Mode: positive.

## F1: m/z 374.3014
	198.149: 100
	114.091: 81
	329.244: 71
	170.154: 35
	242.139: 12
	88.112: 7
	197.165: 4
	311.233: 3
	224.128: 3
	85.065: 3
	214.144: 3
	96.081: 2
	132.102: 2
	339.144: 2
Best ion formula, uncertain: C19H40N3O4+. It comes off at 6.2 min.
Fragment ions: 88.112: C5H14N+; 114.091: C6H12NO+; 170.154: C10H20NO+; 197.165: C11H21N2O+; 198.149: C11H20NO2+; 329.244: C17H33N2O4+ (loss of C2H7N)

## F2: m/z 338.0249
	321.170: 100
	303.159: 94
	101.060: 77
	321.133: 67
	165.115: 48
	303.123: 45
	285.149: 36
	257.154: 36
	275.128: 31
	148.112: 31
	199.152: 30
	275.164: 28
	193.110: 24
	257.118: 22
Small ions: 101.060 C5H9O2+. It comes off at 6.2 min.

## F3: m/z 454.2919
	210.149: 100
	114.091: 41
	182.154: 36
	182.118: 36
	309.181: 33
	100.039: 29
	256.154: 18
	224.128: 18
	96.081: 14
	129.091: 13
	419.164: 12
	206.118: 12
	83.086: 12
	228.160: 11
Small ions: 129.091 C7H13O2+, 114.091 C6H12NO+, 100.039 C4H6NO2+, 96.081 C6H10N+, 83.086 C6H11+. Formula candidates: C23H40N3O6+ (83% of fragment height). It comes off at 6.3 min.

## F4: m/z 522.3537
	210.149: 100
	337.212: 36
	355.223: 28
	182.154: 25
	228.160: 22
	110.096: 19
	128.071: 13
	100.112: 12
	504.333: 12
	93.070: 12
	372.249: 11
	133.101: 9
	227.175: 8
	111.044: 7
Small ions: 133.101 C10H13+, 128.071 C6H10NO2+, 111.044 C6H7O2+, 110.096 C7H12N+, 100.112 C6H14N+, 93.070 C7H9+. Formula candidates: C28H48N3O6+ (93% of fragment height). It comes off at 6.6 min.

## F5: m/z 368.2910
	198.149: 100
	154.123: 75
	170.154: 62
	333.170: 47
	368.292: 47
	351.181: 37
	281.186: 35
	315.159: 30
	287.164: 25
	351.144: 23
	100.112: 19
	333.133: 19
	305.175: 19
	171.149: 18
Best ion formula, uncertain: C20H38N3O3+. It comes off at 6.6 min.
Fragment ions: 100.112: C6H14N+; 154.123: C9H16NO+; 170.154: C10H20NO+; 171.149: C9H19N2O+; 198.149: C11H20NO2+; 281.186: C15H25N2O3+ (loss of C5H13N); 368.292: C20H38N3O3+ precursor

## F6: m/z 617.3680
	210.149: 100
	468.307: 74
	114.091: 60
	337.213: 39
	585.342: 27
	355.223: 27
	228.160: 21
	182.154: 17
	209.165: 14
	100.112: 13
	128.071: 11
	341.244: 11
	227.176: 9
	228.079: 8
Precursor loses CH4O to 585.342. Small ions: 128.071 C6H10NO2+, 114.091 C6H12NO+, 100.112 C6H14N+. It comes off at 6.8 min.

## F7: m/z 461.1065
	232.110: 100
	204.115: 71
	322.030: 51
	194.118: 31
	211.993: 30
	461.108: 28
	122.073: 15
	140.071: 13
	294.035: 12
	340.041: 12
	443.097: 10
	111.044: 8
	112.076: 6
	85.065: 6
Small ions: 140.071 C7H10NO2+, 112.076 C6H10NO+, 111.044 C6H7O2+, 85.065 C5H9O+. Formula candidates: C16H22N4O10P+ (100% of fragment height). It comes off at 6.8 min.

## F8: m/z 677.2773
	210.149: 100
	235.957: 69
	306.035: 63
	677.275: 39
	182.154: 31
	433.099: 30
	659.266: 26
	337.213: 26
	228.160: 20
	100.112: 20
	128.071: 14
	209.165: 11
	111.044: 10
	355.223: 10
Precursor loses H2O to 659.266. Small ions: 128.071 C6H10NO2+, 111.044 C6H7O2+, 100.112 C6H14N+. Formula candidates: C33H46ClN4O7S+ (100% of fragment height). It comes off at 6.9 min.

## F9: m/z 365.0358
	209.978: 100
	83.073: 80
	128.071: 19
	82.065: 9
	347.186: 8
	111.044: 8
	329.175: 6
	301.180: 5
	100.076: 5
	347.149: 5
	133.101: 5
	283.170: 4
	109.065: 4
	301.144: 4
Small ions: 128.071 C6H10NO2+, 111.044 C6H7O2+, 100.076 C5H10NO+, 82.065 C5H8N+. Formula candidates: C16H14ClN2O4S+ (68% of fragment height). It comes off at 6.9 min.

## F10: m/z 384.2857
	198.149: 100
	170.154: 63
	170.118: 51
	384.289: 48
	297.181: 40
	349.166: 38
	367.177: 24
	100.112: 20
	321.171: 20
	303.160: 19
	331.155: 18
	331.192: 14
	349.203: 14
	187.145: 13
Likely formula C20H37N3O4 ([M+H]+, ion C20H38N3O4+). It comes off at 7.0 min.
Fragment ions: 100.112: C6H14N+; 170.118: C9H16NO2+; 170.154: C10H20NO+; 187.145: C9H19N2O2+; 198.149: C11H20NO2+; 297.181: C15H25N2O4+ (loss of C5H13N); 384.289: C20H38N3O4+ precursor

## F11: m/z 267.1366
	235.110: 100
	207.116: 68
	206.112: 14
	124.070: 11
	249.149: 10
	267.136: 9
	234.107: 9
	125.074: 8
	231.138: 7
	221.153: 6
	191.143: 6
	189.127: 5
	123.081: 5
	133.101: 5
Precursor loses CH4O to 235.110, C2H4O2 to 207.116. Small ions: 123.081 C8H11O+. It comes off at 7.2 min.

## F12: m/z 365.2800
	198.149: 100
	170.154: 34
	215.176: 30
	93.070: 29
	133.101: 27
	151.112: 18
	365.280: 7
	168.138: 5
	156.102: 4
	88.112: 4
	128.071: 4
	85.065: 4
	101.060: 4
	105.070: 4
Likely formula C21H36N2O3 ([M+H]+, ion C21H37N2O3+). It comes off at 7.4 min.
Fragment ions: 88.112: C5H14N+; 93.070: C7H9+; 133.101: C10H13+; 151.112: C10H15O+; 156.102: C8H14NO2+; 168.138: C10H18NO+; 170.154: C10H20NO+; 198.149: C11H20NO2+; 215.176: C11H23N2O2+; 365.280: C21H37N2O3+ precursor

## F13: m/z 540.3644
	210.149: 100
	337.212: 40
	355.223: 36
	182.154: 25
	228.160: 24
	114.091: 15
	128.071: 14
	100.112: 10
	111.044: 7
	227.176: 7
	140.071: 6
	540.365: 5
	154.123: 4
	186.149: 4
Best ion formula, uncertain: C28H50N3O7+. It comes off at 7.5 min.
Fragment ions: 100.112: C6H14N+; 111.044: C6H7O2+; 114.091: C6H12NO+; 128.071: C6H10NO2+; 140.071: C7H10NO2+; 154.123: C9H16NO+; 182.154: C11H20NO+; 186.149: C10H20NO2+; 210.149: C12H20NO2+; 227.176: C12H23N2O2+; 228.160: C12H22NO3+; 337.212: C18H29N2O4+; 355.223: C18H31N2O5+; 540.365: C28H50N3O7+ precursor

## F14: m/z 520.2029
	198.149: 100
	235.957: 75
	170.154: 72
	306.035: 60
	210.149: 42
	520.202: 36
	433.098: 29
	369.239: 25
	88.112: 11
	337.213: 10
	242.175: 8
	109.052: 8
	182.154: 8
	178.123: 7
Small ions: 170.154 C10H20NO+, 88.112 C5H14N+. It comes off at 7.5 min.

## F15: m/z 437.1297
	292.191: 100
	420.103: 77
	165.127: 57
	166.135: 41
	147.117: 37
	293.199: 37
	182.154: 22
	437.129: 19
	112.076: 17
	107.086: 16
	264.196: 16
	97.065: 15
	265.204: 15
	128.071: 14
Precursor loses NH3 to 420.103. Small ions: 165.127 C11H17O+, 147.117 C11H15+, 128.071 C6H10NO2+, 112.076 C6H10NO+, 107.086 C8H11+, 97.065 C6H9O+. Formula candidates: C21H26ClN2O4S+ (86% of fragment height). It comes off at 7.5 min.

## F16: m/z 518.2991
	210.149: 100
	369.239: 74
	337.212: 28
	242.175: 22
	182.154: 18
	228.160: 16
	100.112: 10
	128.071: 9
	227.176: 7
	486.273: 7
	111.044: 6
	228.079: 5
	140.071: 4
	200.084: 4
Small ions: 128.071 C6H10NO2+, 111.044 C6H7O2+, 100.112 C6H14N+. It comes off at 7.5 min.

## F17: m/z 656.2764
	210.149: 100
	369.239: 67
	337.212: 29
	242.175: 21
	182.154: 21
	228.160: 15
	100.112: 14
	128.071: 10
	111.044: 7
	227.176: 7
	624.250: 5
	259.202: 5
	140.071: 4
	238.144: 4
Small ions: 128.071 C6H10NO2+, 111.044 C6H7O2+, 100.112 C6H14N+. It comes off at 7.7 min.

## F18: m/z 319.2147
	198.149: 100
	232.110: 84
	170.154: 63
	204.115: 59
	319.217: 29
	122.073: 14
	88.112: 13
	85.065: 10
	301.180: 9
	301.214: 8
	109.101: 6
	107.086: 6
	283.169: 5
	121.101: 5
Small ions: 170.154 C10H20NO+, 121.101 C9H13+, 109.101 C8H13+, 107.086 C8H11+, 88.112 C5H14N+, 85.065 C5H9O+. It comes off at 8.3 min.

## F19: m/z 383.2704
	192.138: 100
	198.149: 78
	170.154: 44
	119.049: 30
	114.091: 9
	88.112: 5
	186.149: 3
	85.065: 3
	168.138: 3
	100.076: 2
Possibly a dimer of the ion at 192.138. Small ions: 170.154 C10H20NO+, 114.091 C6H12NO+, 88.112 C5H14N+. Formula candidates: C24H35N2O2+ (96% of fragment height). It comes off at 8.3 min.

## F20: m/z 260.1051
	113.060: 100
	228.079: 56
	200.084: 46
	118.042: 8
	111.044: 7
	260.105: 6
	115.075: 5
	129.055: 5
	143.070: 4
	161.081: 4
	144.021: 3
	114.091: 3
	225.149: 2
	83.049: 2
Precursor loses CH4O to 228.079, C2H4O2 to 200.084. Small ions: 113.060 C6H9O2+, 111.044 C6H7O2+. Formula candidates: C11H19NO4P+ (92% of fragment height). It comes off at 8.5 min.

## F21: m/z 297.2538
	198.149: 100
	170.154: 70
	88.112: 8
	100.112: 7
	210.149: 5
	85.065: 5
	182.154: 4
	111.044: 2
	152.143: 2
Likely 2-(N-butylpropionamido)-N-cyclohexylbutanamide, CCCCN(C(=O)CC)C(CC)C(=O)NC1CCCCC1 or a close isomer (C17H32N2O2, [M+H]+). It comes off at 9.0 min.
Possible structures for C17H32N2O2 [M+H]+ (probability): 2-(N-butylpropionamido)-N-cyclohexylbutanamide, CCCCN(C(=O)CC)C(CC)C(=O)NC1CCCCC1, p=0.17; something else, p=0.83
Fragment ions: 85.065: C5H9O+; 88.112: C5H14N+; 100.112: C6H14N+; 170.154: C10H20NO+; 198.149: C11H20NO2+ (loss of C6H13N); 210.149: C12H20NO2+ (loss of C5H13N)

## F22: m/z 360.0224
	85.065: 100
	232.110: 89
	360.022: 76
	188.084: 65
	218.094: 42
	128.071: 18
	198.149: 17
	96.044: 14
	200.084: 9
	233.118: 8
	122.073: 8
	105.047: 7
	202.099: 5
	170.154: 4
Small ions: 128.071 C6H10NO2+, 96.044 C5H6NO+, 85.065 C5H9O+. Formula candidates: C15H16Cl2NO3S+ (83% of fragment height). It comes off at 9.1 min.

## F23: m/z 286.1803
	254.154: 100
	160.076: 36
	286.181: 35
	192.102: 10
Likely formula C18H23NO2 ([M+H]+, ion C18H24NO2+). It comes off at 11.2 min.
Fragment ions: 160.076: C10H10NO+; 192.102: C11H14NO2+ (loss of C7H10); 254.154: C17H20NO+ (loss of CH4O); 286.181: C18H24NO2+ precursor

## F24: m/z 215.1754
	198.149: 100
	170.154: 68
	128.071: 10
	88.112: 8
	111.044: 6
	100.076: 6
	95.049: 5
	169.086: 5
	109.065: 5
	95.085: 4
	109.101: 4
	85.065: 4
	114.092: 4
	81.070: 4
[M+H]+ of C11H22N2O2; a weak lead is N'-pentylhexanediamide, CCCCCNC(=O)CCCCC(N)=O or something close to it. It comes off at 14.1 min.
Possible structures for C11H22N2O2 [M+H]+ (probability): N'-pentylhexanediamide, CCCCCNC(=O)CCCCC(N)=O, p=0.22; N'-(3-methylbutyl)hexanediamide, CC(C)CCNC(=O)CCCCC(N)=O, p=0.03; something else, p=0.75
Fragment ions: 85.065: C5H9O+; 88.112: C5H14N+; 95.049: C6H7O+; 95.085: C7H11+; 100.076: C5H10NO+; 109.065: C7H9O+; 109.101: C8H13+; 111.044: C6H7O2+; 128.071: C6H10NO2+ (loss of C5H13N); 170.154: C10H20NO+ (loss of CH3NO); 198.149: C11H20NO2+ (loss of NH3)

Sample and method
Source given for the study: environmental samples
Mass spectrometer: Q Exactive
Study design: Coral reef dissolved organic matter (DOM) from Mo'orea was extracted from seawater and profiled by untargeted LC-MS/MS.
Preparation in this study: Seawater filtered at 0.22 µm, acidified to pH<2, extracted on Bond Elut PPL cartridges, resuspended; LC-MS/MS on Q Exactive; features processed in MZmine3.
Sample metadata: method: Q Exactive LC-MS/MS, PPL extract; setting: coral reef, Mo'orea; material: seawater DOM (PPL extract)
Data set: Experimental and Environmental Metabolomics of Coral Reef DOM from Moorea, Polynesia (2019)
